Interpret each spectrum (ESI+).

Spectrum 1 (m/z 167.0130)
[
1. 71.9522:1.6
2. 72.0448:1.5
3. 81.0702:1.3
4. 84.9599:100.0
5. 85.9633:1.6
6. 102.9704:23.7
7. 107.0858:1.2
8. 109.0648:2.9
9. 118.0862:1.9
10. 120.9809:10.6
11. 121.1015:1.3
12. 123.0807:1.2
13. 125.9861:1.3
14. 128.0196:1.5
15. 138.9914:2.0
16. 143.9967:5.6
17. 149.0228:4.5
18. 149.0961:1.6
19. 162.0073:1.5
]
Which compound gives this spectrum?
Reads as inorganic or metal-containing ion. Confidence 0.80. Retention time: 0.2 min.

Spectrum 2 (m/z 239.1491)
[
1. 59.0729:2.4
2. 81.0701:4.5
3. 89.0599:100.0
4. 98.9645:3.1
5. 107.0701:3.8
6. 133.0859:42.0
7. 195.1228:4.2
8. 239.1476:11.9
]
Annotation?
Likely pentaethylene glycol, OCCOCCOCCOCCOCCO or a close isomer (C10H22O6, [M+H]+). Likely class: Organooxygen compounds. Confidence 0.81. Retention time: 0.2 min.
Chance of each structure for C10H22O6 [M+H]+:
pentaethylene glycol, OCCOCCOCCOCCOCCO 0.45
not listed 0.55
Assigned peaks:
81.0701 = C6H9+
89.0599 = C4H9O2+
133.0859 = C6H13O3+
195.1228 = C8H19O5+ loss of C2H4O
239.1476 = C10H23O6+ (precursor)

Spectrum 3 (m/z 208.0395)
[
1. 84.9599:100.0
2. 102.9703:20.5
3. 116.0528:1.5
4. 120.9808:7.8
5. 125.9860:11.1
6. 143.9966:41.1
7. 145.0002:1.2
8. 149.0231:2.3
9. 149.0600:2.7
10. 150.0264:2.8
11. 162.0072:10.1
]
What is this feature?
Reads as calcium adduct ion (CaC7H10N3O2+). Confidence 0.80. Retention time: 0.2 min.

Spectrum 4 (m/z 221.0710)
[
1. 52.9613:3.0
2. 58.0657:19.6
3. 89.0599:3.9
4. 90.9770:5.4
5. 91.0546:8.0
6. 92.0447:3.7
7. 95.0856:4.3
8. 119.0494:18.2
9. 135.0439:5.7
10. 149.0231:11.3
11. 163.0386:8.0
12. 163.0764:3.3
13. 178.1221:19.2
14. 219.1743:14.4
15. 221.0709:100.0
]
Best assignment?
Low-mass fragments fit 95.0856 C7H11+, 91.0546 C7H7+, 58.0657 C3H8N+. Often a marker: 91.0546 (benzyl or tropylium); isomers are possible. Retention time: 0.7 min.

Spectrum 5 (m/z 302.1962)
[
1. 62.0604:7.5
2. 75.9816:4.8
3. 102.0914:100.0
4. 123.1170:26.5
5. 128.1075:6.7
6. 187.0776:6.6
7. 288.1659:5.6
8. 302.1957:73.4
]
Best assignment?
[M+H]+ of C15H27NO5; best candidate, uncertain: CC1(C)CC(OC(=O)CCC(=O)O)CC(C)(C)N1CCO. Confidence 0.63. Retention time: 2.6 min.
Chance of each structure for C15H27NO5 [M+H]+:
CC1(C)CC(OC(=O)CCC(=O)O)CC(C)(C)N1CCO 0.63
CC1(C)CC(O)CC(C)(C)N1CCOC(=O)CCC(=O)O 0.05
CCON1C(C)(C)CC(OC(=O)CCC(=O)O)CC1(C)C 0.04
CC(O)N1C(C)(C)CC(OC(=O)CCC(=O)O)CC1(C)C 0.03
not listed 0.25
Assigned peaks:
62.0604 = C2H8NO+
102.0914 = C5H12NO+
123.1170 = C9H15+
128.1075 = C7H14NO+
302.1957 = C15H28NO5+ (precursor)

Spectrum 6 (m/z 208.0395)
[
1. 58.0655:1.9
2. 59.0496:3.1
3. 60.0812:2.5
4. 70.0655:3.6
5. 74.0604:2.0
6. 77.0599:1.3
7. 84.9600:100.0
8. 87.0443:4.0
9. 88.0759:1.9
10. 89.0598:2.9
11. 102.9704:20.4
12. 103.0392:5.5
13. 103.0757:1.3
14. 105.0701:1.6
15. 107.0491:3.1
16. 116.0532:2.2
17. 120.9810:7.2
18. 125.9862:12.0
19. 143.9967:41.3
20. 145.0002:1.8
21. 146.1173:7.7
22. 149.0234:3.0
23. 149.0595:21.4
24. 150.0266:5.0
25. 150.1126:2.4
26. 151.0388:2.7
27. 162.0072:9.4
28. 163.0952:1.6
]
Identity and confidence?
Reads as calcium adduct ion (CaC7H10N3O2+). A better scan would help confirm this. Confidence 0.79. Retention time: 0.8 min.

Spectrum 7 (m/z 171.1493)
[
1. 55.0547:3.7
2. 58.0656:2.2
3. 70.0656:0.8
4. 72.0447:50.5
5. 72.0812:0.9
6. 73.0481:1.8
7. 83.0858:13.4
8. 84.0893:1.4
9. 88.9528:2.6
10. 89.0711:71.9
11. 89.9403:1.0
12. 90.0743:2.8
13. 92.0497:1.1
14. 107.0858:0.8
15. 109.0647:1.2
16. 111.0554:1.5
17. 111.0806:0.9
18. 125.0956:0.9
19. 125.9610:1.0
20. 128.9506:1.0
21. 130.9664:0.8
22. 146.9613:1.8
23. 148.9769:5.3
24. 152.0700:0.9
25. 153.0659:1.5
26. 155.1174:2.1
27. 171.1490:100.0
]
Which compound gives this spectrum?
Likely formula C9H18N2O ([M+H]+, ion C9H19N2O+). Confidence 0.89. Retention time: 0.8 min.
Chance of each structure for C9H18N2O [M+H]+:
3-Cyclohexyl-1,1-dimethylurea, CN(C)C(=O)NC1CCCCC1 0.14
not listed 0.86
Assigned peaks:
55.0547 = C4H7+
72.0447 = C3H6NO+ loss of C6H13N
83.0858 = C6H11+ loss of C3H8N2O
89.0711 = C3H9N2O+ loss of C6H10
171.1490 = C9H19N2O+ (precursor)

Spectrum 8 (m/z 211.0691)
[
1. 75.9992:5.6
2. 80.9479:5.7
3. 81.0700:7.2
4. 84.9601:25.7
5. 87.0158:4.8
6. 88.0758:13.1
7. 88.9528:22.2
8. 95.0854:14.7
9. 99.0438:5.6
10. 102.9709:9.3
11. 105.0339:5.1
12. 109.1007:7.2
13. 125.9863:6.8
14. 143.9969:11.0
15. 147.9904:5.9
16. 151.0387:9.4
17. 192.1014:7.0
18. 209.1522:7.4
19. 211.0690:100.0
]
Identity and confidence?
Low-mass fragments fit 88.0758 C4H10NO+. Retention time: 0.6 min.

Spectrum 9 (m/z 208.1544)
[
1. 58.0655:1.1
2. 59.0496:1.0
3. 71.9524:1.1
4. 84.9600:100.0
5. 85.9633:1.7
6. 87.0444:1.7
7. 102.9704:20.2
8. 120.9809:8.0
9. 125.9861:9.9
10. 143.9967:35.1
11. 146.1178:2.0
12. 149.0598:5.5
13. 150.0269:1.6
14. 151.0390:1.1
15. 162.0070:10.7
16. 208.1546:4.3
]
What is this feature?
Tentative composition C9H22NO4+. This spectrum alone may not be enough to confirm it. Much of the strong signal is not assigned to this ion. Retention time: 0.8 min.

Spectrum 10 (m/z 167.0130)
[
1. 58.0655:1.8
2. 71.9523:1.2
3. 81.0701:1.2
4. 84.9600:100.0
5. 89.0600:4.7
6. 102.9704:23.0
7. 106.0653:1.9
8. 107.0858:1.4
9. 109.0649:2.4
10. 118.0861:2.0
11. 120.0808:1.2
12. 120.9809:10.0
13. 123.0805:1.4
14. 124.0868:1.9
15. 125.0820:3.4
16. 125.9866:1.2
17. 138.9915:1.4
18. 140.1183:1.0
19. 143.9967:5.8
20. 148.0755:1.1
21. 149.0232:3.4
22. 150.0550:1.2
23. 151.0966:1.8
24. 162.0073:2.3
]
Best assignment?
Reads as inorganic or metal-containing ion. Confidence 0.80. Retention time: 0.8 min.

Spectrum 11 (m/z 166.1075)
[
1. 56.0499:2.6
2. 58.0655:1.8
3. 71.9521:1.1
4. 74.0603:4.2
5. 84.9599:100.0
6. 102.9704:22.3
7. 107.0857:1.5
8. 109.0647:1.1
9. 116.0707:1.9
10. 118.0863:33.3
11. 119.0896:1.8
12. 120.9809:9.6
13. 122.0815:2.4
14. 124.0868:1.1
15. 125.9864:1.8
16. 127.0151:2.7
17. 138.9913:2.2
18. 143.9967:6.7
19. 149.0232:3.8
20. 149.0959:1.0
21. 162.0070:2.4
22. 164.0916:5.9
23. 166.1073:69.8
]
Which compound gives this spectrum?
Tentative composition C6H16NO4+. This spectrum alone may not be enough to confirm it. Much of the strong signal is not assigned to this ion. Retention time: 0.7 min.

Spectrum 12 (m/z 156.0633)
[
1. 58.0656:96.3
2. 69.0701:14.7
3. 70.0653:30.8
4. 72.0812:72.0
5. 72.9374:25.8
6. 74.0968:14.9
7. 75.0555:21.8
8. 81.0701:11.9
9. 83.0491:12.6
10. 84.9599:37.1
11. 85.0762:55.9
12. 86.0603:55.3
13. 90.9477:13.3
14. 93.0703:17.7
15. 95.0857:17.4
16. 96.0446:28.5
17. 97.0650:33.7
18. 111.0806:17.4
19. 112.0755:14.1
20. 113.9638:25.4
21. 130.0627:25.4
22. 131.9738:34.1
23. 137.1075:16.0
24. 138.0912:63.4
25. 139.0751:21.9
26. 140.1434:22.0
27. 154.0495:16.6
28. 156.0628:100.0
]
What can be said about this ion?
Low-mass fragments fit 86.0603 C4H8NO+, 75.0555 C2H7N2O+, 72.0812 C4H10N+, 70.0653 C4H8N+, 58.0656 C3H8N+. Often a marker: 70.0653 (proline immonium); isomers are possible. Retention time: 0.7 min.

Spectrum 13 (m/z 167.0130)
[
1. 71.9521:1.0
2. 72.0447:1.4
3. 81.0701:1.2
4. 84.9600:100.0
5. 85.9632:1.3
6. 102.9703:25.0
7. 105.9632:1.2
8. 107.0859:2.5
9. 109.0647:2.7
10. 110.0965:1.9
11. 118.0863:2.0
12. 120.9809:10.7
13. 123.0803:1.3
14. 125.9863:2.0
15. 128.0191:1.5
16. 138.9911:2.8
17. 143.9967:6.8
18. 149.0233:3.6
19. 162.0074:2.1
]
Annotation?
Reads as inorganic or metal-containing ion. Confidence 0.80. Retention time: 1.8 min.

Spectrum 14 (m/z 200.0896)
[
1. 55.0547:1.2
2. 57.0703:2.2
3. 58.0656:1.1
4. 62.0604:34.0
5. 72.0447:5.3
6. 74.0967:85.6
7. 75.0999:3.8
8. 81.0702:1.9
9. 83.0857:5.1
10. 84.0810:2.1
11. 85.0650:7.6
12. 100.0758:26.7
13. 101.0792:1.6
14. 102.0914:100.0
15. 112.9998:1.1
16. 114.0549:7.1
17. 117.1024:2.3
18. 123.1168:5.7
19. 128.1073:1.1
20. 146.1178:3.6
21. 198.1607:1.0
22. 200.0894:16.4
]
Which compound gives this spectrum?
Low-mass fragments fit 85.0650 C5H9O+, 74.0967 C4H12N+, 72.0447 C3H6NO+, 62.0604 C2H8NO+. Retention time: 0.8 min.

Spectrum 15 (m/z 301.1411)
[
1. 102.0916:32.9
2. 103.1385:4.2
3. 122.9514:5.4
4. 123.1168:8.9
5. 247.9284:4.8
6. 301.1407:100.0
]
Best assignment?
Low-mass fragments fit 123.1168 C9H15+, 102.0916 C5H12NO+. Retention time: 2.4 min.

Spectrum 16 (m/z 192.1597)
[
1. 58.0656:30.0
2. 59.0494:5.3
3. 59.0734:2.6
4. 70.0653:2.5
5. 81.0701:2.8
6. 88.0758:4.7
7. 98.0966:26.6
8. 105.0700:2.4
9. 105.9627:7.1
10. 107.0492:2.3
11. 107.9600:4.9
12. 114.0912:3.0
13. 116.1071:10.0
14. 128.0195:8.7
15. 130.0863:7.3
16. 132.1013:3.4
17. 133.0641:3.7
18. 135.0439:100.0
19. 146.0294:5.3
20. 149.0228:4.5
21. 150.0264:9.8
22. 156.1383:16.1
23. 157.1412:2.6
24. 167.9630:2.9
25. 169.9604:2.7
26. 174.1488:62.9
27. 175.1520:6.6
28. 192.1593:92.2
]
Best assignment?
[M+H]+ of C9H21NO3; best candidate, uncertain: Triisopropanolamine, CC(O)CN(CC(C)O)CC(C)O. Confidence 0.60. Retention time: 0.8 min.
Chance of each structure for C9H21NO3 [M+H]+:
Triisopropanolamine, CC(O)CN(CC(C)O)CC(C)O 0.60
not listed 0.40
Assigned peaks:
58.0656 = C3H8N+
59.0494 = C3H7O+
88.0758 = C4H10NO+
98.0966 = C6H12N+ loss of C3H10O3
116.1071 = C6H14NO+ loss of C3H8O2
130.0863 = C6H12NO2+ loss of C3H10O
156.1383 = C9H18NO+ loss of 2 H2O
174.1488 = C9H20NO2+ loss of H2O
192.1593 = C9H22NO3+ (precursor)

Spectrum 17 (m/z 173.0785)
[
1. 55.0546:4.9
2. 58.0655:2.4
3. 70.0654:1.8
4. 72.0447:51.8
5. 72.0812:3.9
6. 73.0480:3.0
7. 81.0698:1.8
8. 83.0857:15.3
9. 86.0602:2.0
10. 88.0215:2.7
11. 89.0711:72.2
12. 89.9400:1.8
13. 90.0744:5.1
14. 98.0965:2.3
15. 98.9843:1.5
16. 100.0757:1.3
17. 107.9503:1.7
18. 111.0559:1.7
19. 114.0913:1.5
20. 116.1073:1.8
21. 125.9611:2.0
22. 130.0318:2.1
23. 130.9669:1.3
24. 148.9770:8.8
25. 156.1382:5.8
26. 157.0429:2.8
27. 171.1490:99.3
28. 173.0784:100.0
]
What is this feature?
Not annotated. Retention time: 0.8 min.

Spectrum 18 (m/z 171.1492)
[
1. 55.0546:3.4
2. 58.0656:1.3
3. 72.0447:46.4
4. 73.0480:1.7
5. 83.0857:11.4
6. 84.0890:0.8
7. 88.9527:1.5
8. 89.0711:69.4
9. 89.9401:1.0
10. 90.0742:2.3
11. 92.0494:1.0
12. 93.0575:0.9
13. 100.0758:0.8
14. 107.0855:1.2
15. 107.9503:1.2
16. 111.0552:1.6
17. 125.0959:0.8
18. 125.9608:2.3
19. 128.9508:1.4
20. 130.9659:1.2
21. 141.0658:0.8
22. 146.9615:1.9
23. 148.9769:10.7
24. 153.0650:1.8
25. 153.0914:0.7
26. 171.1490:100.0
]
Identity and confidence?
Likely formula C9H18N2O ([M+H]+, ion C9H19N2O+). Confidence 0.89. Retention time: 0.1 min.
Chance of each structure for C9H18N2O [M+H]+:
3-Cyclohexyl-1,1-dimethylurea, CN(C)C(=O)NC1CCCCC1 0.14
not listed 0.86
Assigned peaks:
55.0546 = C4H7+
72.0447 = C3H6NO+ loss of C6H13N
83.0857 = C6H11+ loss of C3H8N2O
89.0711 = C3H9N2O+ loss of C6H10
171.1490 = C9H19N2O+ (precursor)

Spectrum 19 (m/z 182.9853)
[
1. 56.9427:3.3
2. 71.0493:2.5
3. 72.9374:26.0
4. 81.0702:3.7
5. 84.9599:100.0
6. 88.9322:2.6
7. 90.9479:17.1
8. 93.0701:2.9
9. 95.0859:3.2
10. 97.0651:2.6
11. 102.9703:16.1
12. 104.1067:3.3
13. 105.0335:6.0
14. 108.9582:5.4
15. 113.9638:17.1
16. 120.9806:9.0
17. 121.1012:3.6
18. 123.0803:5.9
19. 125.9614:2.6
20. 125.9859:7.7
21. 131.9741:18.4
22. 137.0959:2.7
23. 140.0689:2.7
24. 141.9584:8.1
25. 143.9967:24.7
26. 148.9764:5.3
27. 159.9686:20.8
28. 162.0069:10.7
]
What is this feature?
Reads as inorganic or metal-containing ion. Confidence 0.80. Retention time: 0.3 min.

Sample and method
Sample origin: Mitragyna speciosa
Acquired on: Q Exactive Plus
Sample metadata: material: leaf; strain: red vein; method: positive mode, Q Exactive Plus
Data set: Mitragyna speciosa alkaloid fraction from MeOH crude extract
